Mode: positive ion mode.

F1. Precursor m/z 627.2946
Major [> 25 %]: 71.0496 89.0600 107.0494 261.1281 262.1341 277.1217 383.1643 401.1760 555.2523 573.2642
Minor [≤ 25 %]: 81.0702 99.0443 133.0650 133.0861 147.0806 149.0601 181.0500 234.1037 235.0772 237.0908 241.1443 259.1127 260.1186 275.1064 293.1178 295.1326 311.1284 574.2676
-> Ion formula probably C38H43O8+. (p = 0.76). tR 2.9 min.
Peaks: 71.0496 C4H7O+; 81.0702 C6H9+; 99.0443 C5H7O2+; 107.0494 C7H7O+; 133.0650 C9H9O+; 147.0806 C10H11O+; 149.0601 C9H9O2+; 181.0500 C9H9O4+; 234.1037 C17H14O+•; 235.0772 C16H11O2+; 237.0908 C16H13O2+; 241.1443 C13H21O4+; 259.1127 C19H15O+; 260.1186 C19H16O+•; 261.1281 C19H17O+; 262.1341 C19H18O+•; 275.1064 C19H15O2+; 277.1217 C19H17O2+; 293.1178 C19H17O3+; 295.1326 C19H19O3+; 311.1284 C19H19O4+; 383.1643 C26H23O3+; 401.1760 C26H25O4+; 555.2523 C38H35O4+ (loss of H8O4); 573.2642 C38H37O5+ (loss of 3 H2O)

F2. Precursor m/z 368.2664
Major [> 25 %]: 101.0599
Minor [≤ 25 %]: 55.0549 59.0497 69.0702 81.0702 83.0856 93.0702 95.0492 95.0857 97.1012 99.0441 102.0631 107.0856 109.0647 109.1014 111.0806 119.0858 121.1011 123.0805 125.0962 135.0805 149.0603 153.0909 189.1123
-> C17H38NO7+; most likely C17H34O7 as [M+NH4]+. No structure assigned. (p = 0.80). tR 2.9 min.
Peaks: 59.0497 C3H7O+; 101.0599 C5H9O2+; 125.0962 C8H13O+

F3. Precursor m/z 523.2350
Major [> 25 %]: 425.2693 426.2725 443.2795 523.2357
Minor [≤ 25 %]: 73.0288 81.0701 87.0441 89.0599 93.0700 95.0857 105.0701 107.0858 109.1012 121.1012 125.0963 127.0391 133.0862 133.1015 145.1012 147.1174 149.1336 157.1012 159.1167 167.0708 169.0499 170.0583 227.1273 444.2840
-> Losses from the precursor: SO3 to 443.2795. Low-mass fragments fit 145.1012 C11H13+, 133.1015 C10H13+, 95.0857 C7H11+, 89.0599 C4H9O2+, 81.0701 C6H9+, 73.0288 C3H5O2+. Commonly read as 89.0599 (polyethylene glycol unit), though other structures fit. tR 2.8 min.

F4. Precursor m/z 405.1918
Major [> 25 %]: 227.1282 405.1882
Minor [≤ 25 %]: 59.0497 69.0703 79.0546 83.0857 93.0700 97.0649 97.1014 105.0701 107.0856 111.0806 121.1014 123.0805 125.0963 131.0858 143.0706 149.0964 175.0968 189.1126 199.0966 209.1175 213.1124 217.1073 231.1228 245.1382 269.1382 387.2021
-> Low-mass fragments fit 131.0858 C10H11+, 121.1014 C9H13+, 107.0856 C8H11+, 105.0701 C8H9+, 97.1014 C7H13+, 93.0700 C7H9+, 83.0857 C6H11+, 79.0546 C6H7+, 69.0703 C5H9+, 59.0497 C3H7O+. Ranked ion formulas (unconfirmed): C22H29O7+ (score 0.32, explains 94%). tR 2.8 min.

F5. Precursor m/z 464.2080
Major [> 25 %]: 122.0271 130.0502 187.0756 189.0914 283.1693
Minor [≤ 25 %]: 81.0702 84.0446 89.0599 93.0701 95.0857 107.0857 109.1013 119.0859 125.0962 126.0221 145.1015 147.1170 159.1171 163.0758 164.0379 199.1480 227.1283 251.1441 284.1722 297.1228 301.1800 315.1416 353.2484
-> Low-mass fragments fit 159.1171 C12H15+, 147.1170 C11H15+, 145.1015 C11H13+, 130.0502 C5H8NO3+, 119.0859 C9H11+, 109.1013 C8H13+, 107.0857 C8H11+, 95.0857 C7H11+, 93.0701 C7H9+, 89.0599 C4H9O2+, 84.0446 C4H6NO+, 81.0702 C6H9+. Ranked ion formulas (unconfirmed): C19H34N3O8S+ (score 0.17, explains 100%). tR 2.6 min.

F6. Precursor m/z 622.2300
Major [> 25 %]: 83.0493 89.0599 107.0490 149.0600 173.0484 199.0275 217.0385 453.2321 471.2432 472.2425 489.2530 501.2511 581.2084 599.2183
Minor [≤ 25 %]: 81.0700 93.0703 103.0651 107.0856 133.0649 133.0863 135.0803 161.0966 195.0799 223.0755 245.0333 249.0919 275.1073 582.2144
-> Low-mass fragments fit 107.0856 C8H11+, 93.0703 C7H9+, 89.0599 C4H9O2+, 81.0700 C6H9+. Commonly read as 89.0599 (polyethylene glycol unit), though other structures fit. tR 2.9 min.

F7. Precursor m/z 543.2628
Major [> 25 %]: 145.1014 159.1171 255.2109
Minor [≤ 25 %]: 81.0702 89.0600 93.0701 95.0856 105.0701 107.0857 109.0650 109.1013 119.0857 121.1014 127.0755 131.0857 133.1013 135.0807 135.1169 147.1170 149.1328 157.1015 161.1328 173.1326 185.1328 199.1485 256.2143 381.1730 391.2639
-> Ion formula probably C27H43O9S+. (p = 0.50). tR 2.9 min.
Peaks: 81.0702 C6H9+; 89.0600 C4H9O2+; 93.0701 C7H9+; 95.0856 C7H11+; 105.0701 C8H9+; 107.0857 C8H11+; 109.0650 C7H9O+; 109.1013 C8H13+; 119.0857 C9H11+; 121.1014 C9H13+; 127.0755 C7H11O2+; 131.0857 C10H11+; 133.1013 C10H13+; 135.0807 C9H11O+; 135.1169 C10H15+; 145.1014 C11H13+; 147.1170 C11H15+; 149.1328 C11H17+; 157.1015 C12H13+; 159.1171 C12H15+; 161.1328 C12H17+; 173.1326 C13H17+; 185.1328 C14H17+; 199.1485 C15H19+; 255.2109 C19H27+; 381.1730 C20H29O5S+

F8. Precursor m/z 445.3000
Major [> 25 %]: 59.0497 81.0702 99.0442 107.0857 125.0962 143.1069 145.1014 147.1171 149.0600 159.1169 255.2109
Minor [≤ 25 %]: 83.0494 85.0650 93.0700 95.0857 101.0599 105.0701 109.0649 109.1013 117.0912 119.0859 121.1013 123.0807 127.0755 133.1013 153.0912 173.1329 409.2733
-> Ion formula probably C21H41N4O6+. The call may need more than this one scan. (p = 0.54). tR 2.9 min.
Peaks: 59.0497 C3H7O+; 81.0702 C6H9+; 83.0494 C5H7O+; 85.0650 C5H9O+; 93.0700 C7H9+; 95.0857 C7H11+; 99.0442 C5H7O2+; 101.0599 C5H9O2+; 105.0701 C8H9+; 107.0857 C8H11+; 109.0649 C7H9O+; 109.1013 C8H13+; 117.0912 C6H13O2+; 119.0859 C9H11+; 121.1013 C9H13+; 123.0807 C8H11O+; 125.0962 C8H13O+; 127.0755 C7H11O2+; 133.1013 C10H13+; 143.1069 C8H15O2+; 145.1014 C11H13+; 147.1171 C11H15+; 149.0600 C9H9O2+; 153.0912 C9H13O2+; 159.1169 C12H15+; 173.1329 C13H17+; 255.2109 C19H27+

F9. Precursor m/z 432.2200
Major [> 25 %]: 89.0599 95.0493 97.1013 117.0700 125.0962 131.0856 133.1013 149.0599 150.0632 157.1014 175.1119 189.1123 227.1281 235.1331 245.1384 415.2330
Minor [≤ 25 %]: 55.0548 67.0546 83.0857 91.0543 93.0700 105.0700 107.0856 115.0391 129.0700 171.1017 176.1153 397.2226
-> Ion formula probably C20H34NO9+. This scan alone may not settle the call. (p = 0.73). tR 3.0 min.
Peaks: 55.0548 C4H7+; 67.0546 C5H7+; 83.0857 C6H11+; 89.0599 C4H9O2+; 91.0543 C7H7+; 93.0700 C7H9+; 95.0493 C6H7O+; 97.1013 C7H13+; 105.0700 C8H9+; 107.0856 C8H11+; 115.0391 C5H7O3+; 117.0700 C9H9+; 125.0962 C8H13O+; 129.0700 C10H9+; 131.0856 C10H11+; 133.1013 C10H13+; 149.0599 C9H9O2+; 157.1014 C12H13+; 171.1017 C9H15O3+; 175.1119 C12H15O+; 189.1123 C9H17O4+; 227.1281 C12H19O4+; 235.1331 C14H19O3+; 245.1384 C12H21O5+

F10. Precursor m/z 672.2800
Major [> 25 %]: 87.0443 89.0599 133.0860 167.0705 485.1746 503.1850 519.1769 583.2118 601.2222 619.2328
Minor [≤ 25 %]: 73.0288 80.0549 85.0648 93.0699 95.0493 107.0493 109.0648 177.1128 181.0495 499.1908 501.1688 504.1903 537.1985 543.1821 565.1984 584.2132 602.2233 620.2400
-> Low-mass fragments fit 93.0699 C7H9+, 89.0599 C4H9O2+, 87.0443 C4H7O2+, 73.0288 C3H5O2+. Commonly read as 89.0599 (polyethylene glycol unit), though other structures fit. tR 2.7 min.

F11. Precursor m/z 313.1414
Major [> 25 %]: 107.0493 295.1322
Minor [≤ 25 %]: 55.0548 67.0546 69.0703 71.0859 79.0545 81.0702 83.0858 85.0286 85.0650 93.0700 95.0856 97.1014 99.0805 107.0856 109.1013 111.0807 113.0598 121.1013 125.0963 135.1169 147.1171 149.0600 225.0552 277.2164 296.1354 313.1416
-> Ion formula probably C17H22NaO4+. (p = 0.78). tR 2.9 min.
Peaks: 55.0548 C4H7+; 67.0546 C5H7+; 69.0703 C5H9+; 71.0859 C5H11+; 79.0545 C6H7+; 81.0702 C6H9+; 83.0858 C6H11+; 85.0286 C4H5O2+; 85.0650 C5H9O+; 93.0700 C7H9+; 95.0856 C7H11+; 97.1014 C7H13+; 99.0805 C6H11O+; 107.0493 C7H7O+; 107.0856 C8H11+; 109.1013 C8H13+; 111.0807 C7H11O+; 113.0598 C6H9O2+; 121.1013 C9H13+; 125.0963 C8H13O+; 135.1169 C10H15+; 147.1171 C11H15+; 149.0600 C9H9O2+; 295.1322 C17H20NaO3+ (loss of H2O); 313.1416 precursor

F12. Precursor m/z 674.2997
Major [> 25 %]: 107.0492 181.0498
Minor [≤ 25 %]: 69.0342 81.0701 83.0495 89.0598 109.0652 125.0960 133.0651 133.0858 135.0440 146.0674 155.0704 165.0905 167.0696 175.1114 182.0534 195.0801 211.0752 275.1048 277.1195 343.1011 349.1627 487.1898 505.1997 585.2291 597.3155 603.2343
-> Low-mass fragments fit 109.0652 C7H9O+, 89.0598 C4H9O2+, 83.0495 C5H7O+, 69.0342 C4H5O+. Commonly read as 89.0598 (polyethylene glycol unit), though other structures fit. tR 2.6 min.

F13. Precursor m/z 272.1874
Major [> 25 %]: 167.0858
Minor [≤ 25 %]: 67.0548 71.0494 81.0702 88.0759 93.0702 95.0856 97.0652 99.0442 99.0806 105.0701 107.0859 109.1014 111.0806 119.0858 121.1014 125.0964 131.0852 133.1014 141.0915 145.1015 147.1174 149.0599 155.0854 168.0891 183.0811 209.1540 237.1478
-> C14H26NO4+; most likely C14H22O4 as [M+NH4]+. No structure assigned. Some main peaks are unassigned, so the spectrum may be mixed. tR 2.7 min.

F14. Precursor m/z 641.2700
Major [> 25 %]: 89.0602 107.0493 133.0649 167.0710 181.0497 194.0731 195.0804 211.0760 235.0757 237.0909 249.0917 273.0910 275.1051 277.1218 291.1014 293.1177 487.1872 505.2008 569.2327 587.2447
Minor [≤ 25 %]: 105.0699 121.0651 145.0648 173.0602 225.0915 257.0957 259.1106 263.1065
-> Low-mass fragments fit 105.0699 C8H9+, 89.0602 C4H9O2+. Commonly read as 89.0602 (polyethylene glycol unit), though other structures fit. tR 2.9 min.

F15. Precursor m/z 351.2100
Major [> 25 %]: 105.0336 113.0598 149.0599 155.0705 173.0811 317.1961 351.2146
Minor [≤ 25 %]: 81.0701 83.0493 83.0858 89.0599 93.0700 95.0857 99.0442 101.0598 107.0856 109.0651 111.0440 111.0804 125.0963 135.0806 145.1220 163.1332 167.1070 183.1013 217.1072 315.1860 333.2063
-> Low-mass fragments fit 163.1332 C8H19O3+, 107.0856 C8H11+, 95.0857 C7H11+, 93.0700 C7H9+, 89.0599 C4H9O2+, 83.0858 C6H11+, 81.0701 C6H9+. Commonly read as 89.0599 (polyethylene glycol unit), though other structures fit. tR 3.0 min.

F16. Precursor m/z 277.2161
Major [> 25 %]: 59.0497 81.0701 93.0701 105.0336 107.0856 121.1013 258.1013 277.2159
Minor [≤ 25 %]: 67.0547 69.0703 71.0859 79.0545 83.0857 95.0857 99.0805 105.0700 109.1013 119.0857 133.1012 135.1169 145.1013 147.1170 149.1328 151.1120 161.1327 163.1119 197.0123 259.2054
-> Composition C18H29O2+; not identified further. (p = 0.98). tR 3.0 min.
Peaks: 59.0497 C3H7O+; 67.0547 C5H7+; 69.0703 C5H9+; 71.0859 C5H11+; 79.0545 C6H7+; 81.0701 C6H9+; 83.0857 C6H11+; 93.0701 C7H9+; 95.0857 C7H11+; 99.0805 C6H11O+; 105.0336 C7H5O+; 105.0700 C8H9+; 107.0856 C8H11+; 109.1013 C8H13+; 119.0857 C9H11+; 121.1013 C9H13+; 133.1012 C10H13+; 135.1169 C10H15+; 145.1013 C11H13+; 147.1170 C11H15+; 149.1328 C11H17+; 151.1120 C10H15O+; 161.1327 C12H17+; 163.1119 C11H15O+; 259.2054 C18H27O+ (loss of H2O); 277.2159 precursor

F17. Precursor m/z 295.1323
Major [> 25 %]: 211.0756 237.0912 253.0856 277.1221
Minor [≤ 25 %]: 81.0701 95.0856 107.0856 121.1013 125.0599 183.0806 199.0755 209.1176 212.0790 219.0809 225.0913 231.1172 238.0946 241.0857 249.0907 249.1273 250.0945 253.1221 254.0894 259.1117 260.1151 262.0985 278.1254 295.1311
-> C19H19O3+; most likely C19H18O3 as [M+H]+. No structure assigned. (p = 0.89). tR 2.7 min.
Possible structures for C19H18O3 [M+H]+ (probability): 0.08 O=C1C=CCCc2ccc(O)c(c2)-c2cc(ccc2O)CC1; 0.07 O=C1C=CCCCc2ccc(O)c(c2)-c2cc(ccc2O)C1; 0.04 O=C1C=CCc2ccc(O)c(c2)-c2cc(ccc2O)CCC1; 0.81 not listed
Peaks: 199.0755 C13H11O2+ (loss of C6H8O); 211.0756 C14H11O2+ (loss of C5H8O); 219.0809 C16H11O+ (loss of C3H8O2); 225.0913 C15H13O2+ (loss of C4H6O); 231.1172 C18H15+ (loss of CH2O2 + H2O); 237.0912 C16H13O2+ (loss of C3H6O); 241.0857 C15H13O3+ (loss of C4H6); 249.0907 C17H13O2+ (loss of C2H6O); 253.0856 C16H13O3+ (loss of C3H6); 253.1221 C17H17O2+ (loss of C2H2O); 259.1117 C19H15O+ (loss of 2 H2O); 277.1221 C19H17O2+ (loss of H2O); 295.1311 precursor

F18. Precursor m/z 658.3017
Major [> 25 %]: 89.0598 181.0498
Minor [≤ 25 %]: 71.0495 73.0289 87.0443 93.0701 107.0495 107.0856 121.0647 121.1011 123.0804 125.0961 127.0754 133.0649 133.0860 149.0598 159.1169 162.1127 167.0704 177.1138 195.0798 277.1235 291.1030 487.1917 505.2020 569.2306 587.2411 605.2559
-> Low-mass fragments fit 159.1169 C12H15+, 121.1011 C9H13+, 107.0856 C8H11+, 107.0495 C7H7O+, 93.0701 C7H9+, 89.0598 C4H9O2+, 87.0443 C4H7O2+, 73.0289 C3H5O2+, 71.0495 C4H7O+. Commonly read as 89.0598 (polyethylene glycol unit), though other structures fit. tR 2.8 min.

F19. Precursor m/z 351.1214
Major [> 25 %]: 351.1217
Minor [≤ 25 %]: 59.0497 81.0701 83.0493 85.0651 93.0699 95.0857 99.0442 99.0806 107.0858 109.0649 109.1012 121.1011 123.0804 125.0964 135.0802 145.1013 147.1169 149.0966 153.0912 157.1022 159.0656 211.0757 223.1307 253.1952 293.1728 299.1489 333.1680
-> Ion formula probably C19H20NaO5+. Another ion of the same compound would help confirm this. (p = 0.85). tR 2.4 min.
Peaks: 59.0497 C3H7O+; 81.0701 C6H9+; 83.0493 C5H7O+; 85.0651 C5H9O+; 93.0699 C7H9+; 95.0857 C7H11+; 99.0442 C5H7O2+; 99.0806 C6H11O+; 107.0858 C8H11+; 109.0649 C7H9O+; 109.1012 C8H13+; 121.1011 C9H13+; 123.0804 C8H11O+; 125.0964 C8H13O+; 135.0802 C9H11O+; 145.1013 C11H13+; 147.1169 C11H15+; 149.0966 C10H13O+; 153.0912 C9H13O2+; 157.1022 C12H13+; 159.0656 C7H11O4+; 211.0757 C14H11O2+; 351.1217 precursor

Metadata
Species: Homo sapiens
Acquired on: Q Exactive
Sample metadata: material: feces; extract: ethanol-water (9:1); method: C18 reverse phase, positive ESI, Q Exactive; time: day 1
